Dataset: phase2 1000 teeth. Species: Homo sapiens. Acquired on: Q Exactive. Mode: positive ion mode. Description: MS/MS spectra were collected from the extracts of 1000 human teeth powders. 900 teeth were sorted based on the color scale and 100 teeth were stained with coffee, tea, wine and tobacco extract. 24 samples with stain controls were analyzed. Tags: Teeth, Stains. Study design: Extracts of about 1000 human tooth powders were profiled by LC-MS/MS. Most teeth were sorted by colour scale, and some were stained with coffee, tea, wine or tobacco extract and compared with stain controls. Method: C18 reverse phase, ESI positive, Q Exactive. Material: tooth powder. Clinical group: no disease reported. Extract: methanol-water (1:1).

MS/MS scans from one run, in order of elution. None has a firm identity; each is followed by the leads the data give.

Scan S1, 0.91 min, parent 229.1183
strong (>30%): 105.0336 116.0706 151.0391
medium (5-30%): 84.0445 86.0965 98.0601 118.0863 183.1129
Likely formula C10H16N2O4 ([M+H]+, ion C10H17N2O4+). Likely class: Carboxylic acids and derivatives. (p = 0.70).
Peaks: 183.1129: C9H15N2O2+ (loss of CH2O2); 151.0391: C8H7O3+ (loss of C2H10N2O); 118.0863: C5H12NO2+ (loss of C5H5NO2); 116.0706: C5H10NO2+ (loss of C5H7NO2); 105.0336: C7H5O+ (loss of C3H12N2O3); 98.0601: C5H8NO+ (loss of C5H9NO3); 86.0965: C5H12N+ (loss of C5H5NO4); 84.0445: C4H6NO+ (loss of C6H11NO3)

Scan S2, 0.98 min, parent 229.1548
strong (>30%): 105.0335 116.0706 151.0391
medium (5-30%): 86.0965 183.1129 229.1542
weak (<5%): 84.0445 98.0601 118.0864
Likely formula C11H20N2O3 ([M+H]+, ion C11H21N2O3+). Likely class: Carboxylic acids and derivatives. (p = 0.95).
Peaks: 229.1542: C11H21N2O3+ precursor; 183.1129: C9H15N2O2+ (loss of C2H6O); 116.0706: C5H10NO2+ (loss of C6H11NO); 105.0335: C7H5O+ (loss of C4H16N2O2); 86.0965: C5H12N+ (loss of C6H9NO3)

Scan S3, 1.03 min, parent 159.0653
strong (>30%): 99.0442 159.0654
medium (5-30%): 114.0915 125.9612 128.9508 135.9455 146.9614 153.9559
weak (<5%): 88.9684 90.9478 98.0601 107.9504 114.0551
Ion formula probably C7H11O4+. (p = 0.53).
Peaks: 159.0654: C7H11O4+ precursor; 99.0442: C5H7O2+ (loss of C2H4O2)

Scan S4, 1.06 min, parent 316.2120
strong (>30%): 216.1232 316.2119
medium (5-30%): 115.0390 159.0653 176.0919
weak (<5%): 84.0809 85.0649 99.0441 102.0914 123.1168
[M+H]+ of C16H29NO5; best candidate, uncertain: COC(=O)CCC(=O)OCCN1C(C)(C)CC(O)CC1(C)C. (p = 0.66).
Peaks: 316.2119: C16H30NO5+ precursor; 216.1232: C10H18NO4+ (loss of C6H12O); 176.0919: C7H14NO4+ (loss of C9H16O); 159.0653: C7H11O4+ (loss of C9H19NO); 123.1168: C9H15+ (loss of C7H15NO5); 115.0390: C5H7O3+; 102.0914: C5H12NO+; 99.0441: C5H7O2+; 85.0649: C5H9O+; 84.0809: C5H10N+
Ranked candidates for C16H29NO5 [M+H]+: 66% COC(=O)CCC(=O)OCCN1C(C)(C)CC(O)CC1(C)C; 6% C=C(CC(=O)OC)OOCCN1C(C)(C)CC(O)CC1(C)C; 3% COC(=O)CCC(=O)OCCN1C(C)(C)CCC(O)C1(C)C; 25% none of these

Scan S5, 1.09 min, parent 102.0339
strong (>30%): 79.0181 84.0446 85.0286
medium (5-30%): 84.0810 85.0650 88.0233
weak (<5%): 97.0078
Formula: undetermined. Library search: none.

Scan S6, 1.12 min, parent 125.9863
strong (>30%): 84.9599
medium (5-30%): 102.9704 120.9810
Probably not a sample metabolite as such: calcium adduct ion, CaC3H4NO2+. (p = 0.65)

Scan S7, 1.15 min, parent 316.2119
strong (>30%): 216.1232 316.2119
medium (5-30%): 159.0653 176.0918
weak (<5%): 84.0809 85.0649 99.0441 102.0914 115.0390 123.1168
[M+H]+ of C16H29NO5; best candidate, uncertain: COC(=O)CCC(=O)OCCN1C(C)(C)CC(O)CC1(C)C. (p = 0.66).
Peaks: 316.2119: C16H30NO5+ precursor; 216.1232: C10H18NO4+ (loss of C6H12O); 176.0918: C7H14NO4+ (loss of C9H16O); 159.0653: C7H11O4+ (loss of C9H19NO); 123.1168: C9H15+ (loss of C7H15NO5); 115.0390: C5H7O3+; 102.0914: C5H12NO+; 99.0441: C5H7O2+; 85.0649: C5H9O+; 84.0809: C5H10N+
Ranked candidates for C16H29NO5 [M+H]+: 66% COC(=O)CCC(=O)OCCN1C(C)(C)CC(O)CC1(C)C; 6% C=C(CC(=O)OC)OOCCN1C(C)(C)CC(O)CC1(C)C; 3% COC(=O)CCC(=O)OCCN1C(C)(C)CCC(O)C1(C)C; 25% none of these

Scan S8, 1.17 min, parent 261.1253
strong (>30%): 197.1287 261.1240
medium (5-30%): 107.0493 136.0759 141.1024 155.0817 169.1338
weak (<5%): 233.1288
Likely formula C14H16N2O3 ([M+H]+, ion C14H17N2O3+).

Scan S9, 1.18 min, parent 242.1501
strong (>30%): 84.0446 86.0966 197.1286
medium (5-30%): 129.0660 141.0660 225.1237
[M+H]+ of C11H19N3O3; a weak lead is CC(C)CC1NC(=O)C(CCC(N)=O)NC1=O or something close to it. Likely class: Carboxylic acids and derivatives. (p = 0.63).
Peaks: 225.1237: C11H17N2O3+ (loss of NH3); 197.1286: C10H17N2O2+ (loss of CH3NO); 141.0660: C6H9N2O2+ (loss of C5H11NO); 129.0660: C5H9N2O2+ (loss of C6H11NO); 86.0966: C5H12N+ (loss of C6H8N2O3); 84.0446: C4H6NO+ (loss of C7H14N2O2)
Ranked candidates for C11H19N3O3 [M+H]+: 63% CC(C)CC1NC(=O)C(CCC(N)=O)NC1=O; 3% 3-(5-butan-2-yl-3,6-dioxopiperazin-2-yl)propanamide, CCC(C)C1NC(=O)C(CCC(N)=O)NC1=O (in silico); 34% none of these

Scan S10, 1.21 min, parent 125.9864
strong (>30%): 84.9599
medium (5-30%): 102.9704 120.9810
Probably not a sample metabolite as such: calcium adduct ion, CaC3H4NO2+. (p = 0.65)

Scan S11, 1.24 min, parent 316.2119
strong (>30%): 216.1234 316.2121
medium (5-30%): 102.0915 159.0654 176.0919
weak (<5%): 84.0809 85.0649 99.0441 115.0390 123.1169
[M+H]+ of C16H29NO5; best candidate, uncertain: COC(=O)CCC(=O)OCCN1C(C)(C)CC(O)CC1(C)C. (p = 0.66).
Peaks: 316.2121: C16H30NO5+ precursor; 216.1234: C10H18NO4+ (loss of C6H12O); 176.0919: C7H14NO4+ (loss of C9H16O); 159.0654: C7H11O4+ (loss of C9H19NO); 123.1169: C9H15+ (loss of C7H15NO5); 115.0390: C5H7O3+; 102.0915: C5H12NO+; 99.0441: C5H7O2+; 85.0649: C5H9O+; 84.0809: C5H10N+
Ranked candidates for C16H29NO5 [M+H]+: 66% COC(=O)CCC(=O)OCCN1C(C)(C)CC(O)CC1(C)C; 6% C=C(CC(=O)OC)OOCCN1C(C)(C)CC(O)CC1(C)C; 3% COC(=O)CCC(=O)OCCN1C(C)(C)CCC(O)C1(C)C; 25% none of these

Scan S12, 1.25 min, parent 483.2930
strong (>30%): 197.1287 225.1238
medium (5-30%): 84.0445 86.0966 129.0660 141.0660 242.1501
Ion formula probably C22H39N6O6+. (p = 0.78).
Peaks: 242.1501: C11H20N3O3+; 225.1238: C11H17N2O3+; 197.1287: C10H17N2O2+; 141.0660: C6H9N2O2+; 129.0660: C5H9N2O2+; 86.0966: C5H12N+; 84.0445: C4H6NO+
Ranked candidates for C11H19N3O3 [2M+H]+: 30% CC(C)CC(NC(=O)C1CCC(=O)N1)C(N)=O; 12% CC(C)CC1NC(=O)C(CCC(N)=O)NC1=O; 58% none of these

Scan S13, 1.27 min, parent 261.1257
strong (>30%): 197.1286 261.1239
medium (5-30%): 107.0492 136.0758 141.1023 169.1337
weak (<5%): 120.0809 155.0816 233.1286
Likely formula C14H16N2O3 ([M+H]+, ion C14H17N2O3+).

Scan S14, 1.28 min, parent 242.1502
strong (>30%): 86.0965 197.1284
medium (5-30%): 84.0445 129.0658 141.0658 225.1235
[M+H]+ of C11H19N3O3; a weak lead is CC(C)CC1NC(=O)C(CCC(N)=O)NC1=O or something close to it. Likely class: Carboxylic acids and derivatives. (p = 0.63).
Peaks: 225.1235: C11H17N2O3+ (loss of NH3); 197.1284: C10H17N2O2+ (loss of CH3NO); 141.0658: C6H9N2O2+ (loss of C5H11NO); 129.0658: C5H9N2O2+ (loss of C6H11NO); 86.0965: C5H12N+ (loss of C6H8N2O3); 84.0445: C4H6NO+ (loss of C7H14N2O2)
Ranked candidates for C11H19N3O3 [M+H]+: 63% CC(C)CC1NC(=O)C(CCC(N)=O)NC1=O; 3% 3-(5-butan-2-yl-3,6-dioxopiperazin-2-yl)propanamide, CCC(C)C1NC(=O)C(CCC(N)=O)NC1=O (in silico); 34% none of these

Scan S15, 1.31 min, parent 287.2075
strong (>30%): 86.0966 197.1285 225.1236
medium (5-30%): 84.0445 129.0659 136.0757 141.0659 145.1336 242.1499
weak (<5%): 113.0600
Precursor loses C2H7N to 242.1499. By mass alone: 145.1336 C7H17N2O+, 141.0659 C6H9N2O2+, 136.0757 C8H10NO+, 129.0659 C5H9N2O2+, 86.0966 C5H12N+, 84.0445 C4H6NO+. Ranked ion formulas (unconfirmed): C13H27N4O3+ 0.34. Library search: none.

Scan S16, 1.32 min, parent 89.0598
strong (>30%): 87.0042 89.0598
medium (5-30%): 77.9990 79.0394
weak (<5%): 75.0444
Composition C4H9O2+; not identified further. This scan alone may not settle the call.
